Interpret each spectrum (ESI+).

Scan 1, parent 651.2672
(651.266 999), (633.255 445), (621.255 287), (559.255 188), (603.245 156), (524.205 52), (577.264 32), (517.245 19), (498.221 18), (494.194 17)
Ion formula probably C33H39N4O10+. A better scan would help confirm this. (p = 0.72). RT 4.5 min.
Annotated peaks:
- 651.266: precursor
- 633.255: C33H37N4O9+
- 621.255: C32H37N4O9+
- 603.245: C32H35N4O8+
- 577.264: C31H37N4O7+

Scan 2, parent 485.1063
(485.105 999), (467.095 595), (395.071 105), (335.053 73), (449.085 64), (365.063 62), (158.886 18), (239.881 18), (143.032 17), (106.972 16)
[M+Na]+ of C22H22O11; probably Isoscoparin, COc1cc(-c2cc(=O)c3c(O)c(C4OC(CO)C(O)C(O)C4O)c(O)cc3o2)ccc1O or a near isomer. (p = 0.79). RT 4.5 min.
Annotated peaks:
- 485.105: precursor
- 467.095: C22H20NaO10+
- 365.063: C18H14NaO7+
- 335.053: C17H12NaO6+
Structure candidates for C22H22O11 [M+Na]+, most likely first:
- 0.09 Isoscoparin, COc1cc(-c2cc(=O)c3c(O)c(C4OC(CO)C(O)C(O)C4O)c(O)cc3o2)ccc1O
- 0.04 Swertiajaponin, COc1cc2oc(-c3ccc(O)c(O)c3)cc(=O)c2c(O)c1C1OC(CO)C(O)C(O)C1O
- 0.87 something else

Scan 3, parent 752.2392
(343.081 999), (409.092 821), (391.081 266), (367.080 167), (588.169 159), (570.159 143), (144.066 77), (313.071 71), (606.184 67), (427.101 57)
C34H42NO18+; most likely C34H38O18 as [M+NH4]+. No structure assigned. Likely class: Tannins. A better scan would help confirm this. (p = 0.87). RT 4.5 min.
Annotated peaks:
- 606.184: C28H32NO14+
- 427.101: C22H19O9+
- 409.092: C22H17O8+
- 391.081: C22H15O7+
- 367.080: C20H15O7+
- 343.081: C18H15O7+
- 313.071: C17H13O6+
Structure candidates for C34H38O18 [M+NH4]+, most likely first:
- 0.05 COc1cc(C(=O)OCC2OC(Oc3ccc(OC4OC(COC(=O)c5ccc(O)cc5)C(O)C(O)C4O)cc3OC)C(O)C(O)C2O)ccc1O (in silico)
- 0.05 COc1cc(C(=O)OCC2OC(Oc3ccc(OC4OC(COC(=O)c5ccc(O)cc5)C(O)C(O)C4O)c(OC)c3)C(O)C(O)C2O)ccc1O (in silico)
- 0.90 something else

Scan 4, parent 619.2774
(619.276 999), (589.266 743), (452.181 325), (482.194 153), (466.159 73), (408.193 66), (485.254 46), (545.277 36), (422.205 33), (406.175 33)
Ion formula probably C33H39N4O8+. A better scan would help confirm this. (p = 0.74). RT 4.5 min.
Annotated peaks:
- 619.276: precursor
- 589.266: C32H37N4O7+
- 545.277: C31H37N4O5+
- 482.194: C25H28N3O7+
- 466.159: C24H24N3O7+
- 452.181: C24H26N3O6+
- 408.193: C23H26N3O4+
- 406.175: C23H24N3O4+

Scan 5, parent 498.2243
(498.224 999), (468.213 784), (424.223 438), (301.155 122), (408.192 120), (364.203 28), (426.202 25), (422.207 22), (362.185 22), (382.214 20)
Neutral losses: CH2O to 468.213, C2H2O3 to 424.223. Ranked ion formulas (unconfirmed): C26H32N3O7+ (score 0.62, explains 100%); C22H38NNaO8P+ (score 0.09, explains 100%). Top candidate: [M+H]+ of C26H31N3O7. Under C26H32N3O7+: fragments: 468.213 C25H30N3O6+, 424.223 C24H30N3O4+, 408.192 C23H26N3O4+, 301.155 C17H21N2O3+. RT 4.6 min.

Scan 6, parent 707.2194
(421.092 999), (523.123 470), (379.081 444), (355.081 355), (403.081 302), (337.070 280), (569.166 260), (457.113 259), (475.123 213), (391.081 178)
C33H39O17+; most likely C33H38O17 as [M+H]+. No structure assigned. (p = 0.71). RT 4.6 min.
Annotated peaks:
- 569.166: C29H29O12+
- 475.123: C23H23O11+
- 457.113: C23H21O10+
- 421.092: C23H17O8+
- 391.081: C22H15O7+
- 379.081: C21H15O7+
- 355.081: C19H15O7+
- 337.070: C19H13O6+

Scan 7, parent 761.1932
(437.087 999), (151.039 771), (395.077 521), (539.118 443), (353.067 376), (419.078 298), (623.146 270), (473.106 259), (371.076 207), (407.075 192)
C35H37O19+; most likely C35H36O19 as [M+H]+. No structure assigned. A better scan would help confirm this. (p = 0.87). RT 4.6 min.
Annotated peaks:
- 623.146: C24H31O19+
- 539.118: C27H23O12+
- 473.106: C23H21O11+
- 437.087: C23H17O9+
- 419.078: C23H15O8+
- 407.075: C22H15O8+
- 395.077: C21H15O8+
- 371.076: C19H15O8+
- 353.067: C19H13O7+
- 151.039: C8H7O3+

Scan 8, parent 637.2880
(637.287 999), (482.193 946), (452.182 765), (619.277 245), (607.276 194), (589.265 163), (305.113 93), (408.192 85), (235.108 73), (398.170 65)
Neutral losses: H2O to 619.277, CH2O to 607.276. Ranked ion formulas (unconfirmed): C33H41N4O9+ (score 0.20, explains 100%). RT 4.7 min.

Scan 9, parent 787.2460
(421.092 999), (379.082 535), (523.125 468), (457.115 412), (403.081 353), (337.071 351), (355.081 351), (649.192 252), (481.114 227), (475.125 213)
C38H43O18+; most likely C38H42O18 as [M+H]+. No structure assigned. (p = 0.75). RT 4.7 min.
Annotated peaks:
- 649.192: C34H33O13+
- 523.125: C27H23O11+
- 481.114: C25H21O10+
- 475.125: C23H23O11+
- 457.115: C23H21O10+
- 421.092: C23H17O8+
- 403.081: C23H15O7+
- 379.082: C21H15O7+
- 355.081: C19H15O7+
- 337.071: C19H13O6+

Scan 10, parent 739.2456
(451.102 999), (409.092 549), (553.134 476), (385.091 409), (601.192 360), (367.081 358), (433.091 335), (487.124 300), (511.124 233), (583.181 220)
Composition C34H43O18+; not identified further. A better scan would help confirm this. RT 4.7 min.

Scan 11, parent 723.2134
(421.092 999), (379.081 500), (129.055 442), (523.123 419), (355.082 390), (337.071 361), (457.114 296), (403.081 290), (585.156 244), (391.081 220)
C33H39O18+; most likely C33H38O18 as [M+H]+. No structure assigned. Likely class: Flavonoids. (p = 0.77). RT 4.8 min.
Annotated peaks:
- 457.114: C23H21O10+
- 421.092: C23H17O8+
- 391.081: C22H15O7+
- 379.081: C21H15O7+
- 355.082: C19H15O7+
- 337.071: C19H13O6+
- 129.055: C6H9O3+

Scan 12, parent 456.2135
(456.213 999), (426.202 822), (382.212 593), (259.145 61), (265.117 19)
Composition C24H30N3O6+; not identified further. A better scan would help confirm this. (p = 0.92). RT 4.8 min.
Annotated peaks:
- 456.213: precursor
- 426.202: C23H28N3O5+
- 382.212: C22H28N3O3+
- 259.145: C15H19N2O2+

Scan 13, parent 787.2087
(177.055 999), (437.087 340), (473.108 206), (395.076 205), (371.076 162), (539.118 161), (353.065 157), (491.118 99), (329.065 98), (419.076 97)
Tentatively COc1cc(C=CC(=O)OC2C(c3c(O)c(C4OC(CO)C(O)C(O)C4O)c4oc(-c5ccc(O)c(O)c5)cc(=O)c4c3O)OC(CO)C(O)C2O)ccc1O or a related isomer (C37H38O19, [M+H]+). Likely class: Flavonoids. (p = 0.53). RT 4.8 min.
Annotated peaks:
- 539.118: C27H23O12+
- 491.118: C23H23O12+
- 473.108: C23H21O11+
- 437.087: C23H17O9+
- 419.076: C23H15O8+
- 395.076: C21H15O8+
- 371.076: C19H15O8+
- 353.065: C19H13O7+
- 329.065: C17H13O7+
- 177.055: C10H9O3+
Structure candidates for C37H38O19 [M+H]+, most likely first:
- 0.12 COc1cc(C=CC(=O)OC2C(c3c(O)c(C4OC(CO)C(O)C(O)C4O)c(O)c4c(=O)cc(-c5ccc(O)c(O)c5)oc34)OC(CO)C(O)C2O)ccc1O
- 0.04 COc1cc(C=CC(=O)OCC2OC(c3c(O)c(C4OC(CO)C(O)C(O)C4O)c4oc(-c5ccc(O)c(O)c5)cc(=O)c4c3O)C(O)C(O)C2O)ccc1O (in silico)
- 0.03 COc1cc(C=CC(=O)OC2C(c3c(O)c(C4OC(CO)C(O)C(O)C4O)c4oc(-c5ccc(O)c(O)c5)cc(=O)c4c3O)OC(CO)C(O)C2O)ccc1O
- 0.81 something else

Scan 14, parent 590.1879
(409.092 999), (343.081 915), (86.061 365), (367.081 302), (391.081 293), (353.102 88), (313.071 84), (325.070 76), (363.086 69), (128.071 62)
Ion formula probably C28H32NO13+. (p = 0.68). RT 4.8 min.
Annotated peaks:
- 409.092: C22H17O8+
- 367.081: C20H15O7+
- 363.086: C21H15O6+
- 353.102: C20H17O6+
- 343.081: C18H15O7+
- 325.070: C18H13O6+
- 313.071: C17H13O6+
- 128.071: C6H10NO2+
- 86.061: C4H8NO+

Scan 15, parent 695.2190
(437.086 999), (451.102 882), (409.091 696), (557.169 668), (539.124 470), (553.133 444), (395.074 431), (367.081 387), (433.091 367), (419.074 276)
Ion formula probably C32H39O17+. A better scan would help confirm this. (p = 0.82). RT 4.9 min.
Annotated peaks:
- 557.169: C21H33O17+
- 539.124: C20H27O17+
- 409.091: C22H17O8+
- 395.074: C21H15O8+
- 367.081: C20H15O7+

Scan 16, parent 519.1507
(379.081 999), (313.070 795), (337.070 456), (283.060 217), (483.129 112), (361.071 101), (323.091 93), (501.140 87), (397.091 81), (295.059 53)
Ion formula probably C25H27O12+. A better scan would help confirm this. (p = 0.86). RT 4.9 min.
Annotated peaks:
- 501.140: C25H25O11+
- 483.129: C25H23O10+
- 397.091: C21H17O8+
- 337.070: C19H13O6+
- 323.091: C19H15O5+
- 313.070: C17H13O6+
- 295.059: C17H11O5+
- 283.060: C16H11O5+

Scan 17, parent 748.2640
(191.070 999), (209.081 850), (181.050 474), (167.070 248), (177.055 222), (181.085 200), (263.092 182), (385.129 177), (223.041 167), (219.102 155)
Ranked ion formulas (unconfirmed): C32H46NO19+ (score 0.16, explains 95%). RT 4.9 min.

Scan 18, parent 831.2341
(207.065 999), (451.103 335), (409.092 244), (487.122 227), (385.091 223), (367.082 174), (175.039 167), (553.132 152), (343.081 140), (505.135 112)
C39H43O20+; most likely C39H42O20 as [M+H]+. No structure assigned. Likely class: Flavonoids. (p = 0.97). RT 5.0 min.
Annotated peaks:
- 553.132: C28H25O12+
- 505.135: C24H25O12+
- 487.122: C24H23O11+
- 451.103: C24H19O9+
- 409.092: C22H17O8+
- 385.091: C20H17O8+
- 367.082: C20H15O7+
- 343.081: C18H15O7+
- 207.065: C11H11O4+
- 175.039: C10H7O3+
Structure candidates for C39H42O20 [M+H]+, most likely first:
- 0.10 COc1cc(-c2cc(=O)c3c(O)c(C4OC(CO)C(O)C(O)C4O)c(O)c(C4OC(CO)C(O)C(O)C4OC(=O)C=Cc4cc(OC)c(O)c(OC)c4)c3o2)ccc1O
- 0.90 something else

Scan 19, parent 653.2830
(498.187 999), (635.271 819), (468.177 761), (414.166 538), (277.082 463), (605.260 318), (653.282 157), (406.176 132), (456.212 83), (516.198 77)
Ion formula probably C33H41N4O10+. This ion alone may not settle the call. (p = 0.73). RT 5.0 min.
Annotated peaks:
- 653.282: precursor
- 635.271: C33H39N4O9+
- 605.260: C32H37N4O8+
- 516.198: C25H30N3O9+
- 498.187: C25H28N3O8+
- 468.177: C24H26N3O7+
- 456.212: C24H30N3O6+
- 414.166: C21H24N3O6+
- 406.176: C23H24N3O4+
- 277.082: C13H13N2O5+

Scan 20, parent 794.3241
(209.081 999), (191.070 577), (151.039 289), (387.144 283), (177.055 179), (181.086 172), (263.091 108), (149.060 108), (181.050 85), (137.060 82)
Tentatively COc1cc(C(O)C(CO)Oc2c(OC)cc(C3OC(c4cc(OC)c(O)c(OC)c4)C4COCC34)cc2OC)ccc1OC1OC(CO)C(O)C(O)C1O or a related isomer (C38H48O17, [M+NH4]+). Likely class: Lignan glycosides. (p = 0.52). RT 5.0 min.
Annotated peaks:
- 387.144: C21H23O7+
- 263.091: C14H15O5+
- 209.081: C11H13O4+
- 191.070: C11H11O3+
- 181.086: C10H13O3+
- 181.050: C9H9O4+
- 177.055: C10H9O3+
- 151.039: C8H7O3+
- 149.060: C9H9O2+
- 137.060: C8H9O2+

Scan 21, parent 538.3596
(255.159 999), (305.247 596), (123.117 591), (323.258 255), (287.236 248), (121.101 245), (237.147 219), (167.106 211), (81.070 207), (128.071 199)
Ion formula probably C26H52NO10+. (p = 0.58). RT 5.0 min.
Annotated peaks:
- 287.236: C20H31O+
- 255.159: C14H23O4+
- 167.106: C10H15O2+
- 123.117: C9H15+
- 121.101: C9H13+
- 81.070: C6H9+

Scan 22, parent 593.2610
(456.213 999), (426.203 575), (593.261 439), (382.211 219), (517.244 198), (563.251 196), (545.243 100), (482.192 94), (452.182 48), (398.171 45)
Ion formula probably C30H41O12+. A better scan would help confirm this. (p = 0.79). RT 5.1 min.
Annotated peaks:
- 593.261: precursor
- 563.251: C29H39O11+
- 517.244: C28H37O9+
- 456.213: C26H32O7+•
- 426.203: C25H30O6+•

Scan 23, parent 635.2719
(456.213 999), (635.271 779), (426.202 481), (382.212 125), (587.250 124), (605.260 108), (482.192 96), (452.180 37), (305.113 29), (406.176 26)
C33H39N4O9+; most likely C33H38N4O9 as [M+H]+. No structure assigned. Likely class: Tetrapyrroles and derivatives. A better scan would help confirm this. (p = 0.86). RT 5.1 min.
Annotated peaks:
- 635.271: precursor
- 605.260: C32H37N4O8+
- 587.250: C32H35N4O7+
- 482.192: C25H28N3O7+
- 456.213: C24H30N3O6+
- 426.202: C23H28N3O5+
- 382.212: C22H28N3O3+

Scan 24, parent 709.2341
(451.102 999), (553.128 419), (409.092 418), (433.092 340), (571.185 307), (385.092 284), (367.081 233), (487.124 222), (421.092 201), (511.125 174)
Composition C33H41O17+; not identified further. A better scan would help confirm this. Much of the strong signal is not assigned to this ion. RT 5.1 min.

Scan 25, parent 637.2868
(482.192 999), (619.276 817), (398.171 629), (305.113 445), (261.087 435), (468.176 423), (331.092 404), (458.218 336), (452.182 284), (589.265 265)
Ion formula probably C33H41N4O9+. A better scan would help confirm this. (p = 0.60). RT 5.1 min.
Annotated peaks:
- 619.276: C33H39N4O8+
- 589.265: C32H37N4O7+
- 482.192: C25H28N3O7+
- 468.176: C24H26N3O7+
- 458.218: C25H32NO7+
- 452.182: C24H26N3O6+
- 398.171: C21H24N3O5+
- 331.092: C16H15N2O6+
- 305.113: C15H17N2O5+
- 261.087: C13H13N2O4+

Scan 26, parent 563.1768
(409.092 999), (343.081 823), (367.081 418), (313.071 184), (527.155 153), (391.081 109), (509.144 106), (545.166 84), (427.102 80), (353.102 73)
C27H31O13+; most likely C27H30O13 as [M+H]+. No structure assigned. Likely class: Flavonoids. (p = 0.99). RT 5.1 min.
Annotated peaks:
- 545.166: C27H29O12+
- 527.155: C27H27O11+
- 509.144: C27H25O10+
- 427.102: C22H19O9+
- 367.081: C20H15O7+
- 353.102: C20H17O6+
- 343.081: C18H15O7+
- 313.071: C17H13O6+

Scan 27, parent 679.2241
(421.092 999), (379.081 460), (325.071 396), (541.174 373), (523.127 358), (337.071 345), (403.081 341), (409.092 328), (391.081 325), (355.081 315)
Ion formula probably C32H39O16+. A better scan would help confirm this. (p = 0.81). RT 5.1 min.
Annotated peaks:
- 541.174: C28H29O11+
- 409.092: C22H17O8+
- 379.081: C21H15O7+
- 355.081: C19H15O7+
- 337.071: C19H13O6+
- 325.071: C18H13O6+

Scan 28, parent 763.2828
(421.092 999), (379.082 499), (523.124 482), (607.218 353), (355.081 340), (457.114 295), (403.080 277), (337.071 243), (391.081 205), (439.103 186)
No annotation. RT 5.2 min.

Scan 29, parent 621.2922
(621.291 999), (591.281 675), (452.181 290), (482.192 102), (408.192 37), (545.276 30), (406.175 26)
C32H45O12+; most likely C32H44O12 as [M+H]+. No structure assigned. Likely class: Steroids and steroid derivatives. A better scan would help confirm this. (p = 0.88). RT 5.2 min.
Annotated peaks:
- 621.291: precursor
- 591.281: C31H43O11+
- 545.276: C30H41O9+
Structure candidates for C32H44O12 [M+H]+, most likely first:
- 0.08 Lanceotoxin A, CC(=O)OC12CCC3C(CCC4(C)C(c5ccc(=O)oc5)CCC34O)C1(C=O)CCC(OC(=O)C(O)C(O)C(O)C(C)O)C2
- 0.05 CC(=O)OC1C(O)C(CO)OC(OC2CCC3(C=O)C4CCC5(C)C(c6ccc(=O)oc6)CCC5(O)C4CCC3(O)C2)C1O (in silico)
- 0.87 something else

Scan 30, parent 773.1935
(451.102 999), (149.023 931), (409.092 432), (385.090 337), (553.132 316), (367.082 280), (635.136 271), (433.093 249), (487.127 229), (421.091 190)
Ion formula probably C36H37O19+. (p = 0.60). RT 5.2 min.
Annotated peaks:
- 553.132: C28H25O12+
- 487.127: C17H27O16+
- 451.102: C24H19O9+
- 433.093: C24H17O8+
- 421.091: C23H17O8+
- 409.092: C22H17O8+
- 367.082: C20H15O7+
- 149.023: C8H5O3+

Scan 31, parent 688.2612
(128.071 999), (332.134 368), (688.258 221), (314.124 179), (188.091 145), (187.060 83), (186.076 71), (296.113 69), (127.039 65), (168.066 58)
Ion formula probably C34H42NO14+. A better scan would help confirm this. (p = 0.71). RT 5.2 min.
Annotated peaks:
- 688.258: precursor
- 332.134: C14H22NO8+
- 314.124: C14H20NO7+
- 296.113: C14H18NO6+
- 188.091: C8H14NO4+
- 187.060: C8H11O5+
- 186.076: C8H12NO4+
- 168.066: C8H10NO3+
- 128.071: C6H10NO2+
- 127.039: C6H7O3+

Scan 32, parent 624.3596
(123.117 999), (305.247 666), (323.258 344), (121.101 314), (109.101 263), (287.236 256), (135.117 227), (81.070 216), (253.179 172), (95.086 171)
Ion formula probably C29H54NO13+. A better scan would help confirm this. (p = 0.69). RT 5.3 min.
Annotated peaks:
- 323.258: C20H35O3+
- 305.247: C20H33O2+
- 287.236: C20H31O+
- 253.179: C15H25O3+
- 135.117: C10H15+
- 123.117: C9H15+
- 121.101: C9H13+
- 109.101: C8H13+
- 95.086: C7H11+
- 81.070: C6H9+

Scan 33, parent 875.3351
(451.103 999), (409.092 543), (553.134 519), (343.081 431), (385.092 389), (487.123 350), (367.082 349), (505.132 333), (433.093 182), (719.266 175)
Ion formula probably C42H52N4NaO15+. This ion alone may not settle the call. (p = 0.69). RT 5.3 min.

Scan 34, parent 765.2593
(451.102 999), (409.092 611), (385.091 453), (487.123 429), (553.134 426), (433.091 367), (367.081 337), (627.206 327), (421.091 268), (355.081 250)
C36H45O18+; most likely C36H44O18 as [M+H]+. No structure assigned. (p = 0.87). RT 5.3 min.
Annotated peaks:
- 627.206: C32H35O13+
- 487.123: C24H23O11+
- 451.102: C24H19O9+
- 421.091: C23H17O8+
- 409.092: C22H17O8+
- 385.091: C20H17O8+
- 367.081: C20H15O7+
- 355.081: C19H15O7+

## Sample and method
Organism or sample type: Welwitschia mirabilis
Instrument: Orbitrap Fusion
Study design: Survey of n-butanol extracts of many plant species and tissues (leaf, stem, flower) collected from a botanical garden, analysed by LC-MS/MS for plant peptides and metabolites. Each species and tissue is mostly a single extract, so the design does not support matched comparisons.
Material: leaf
Setting: botanical garden, adult live plants
Study: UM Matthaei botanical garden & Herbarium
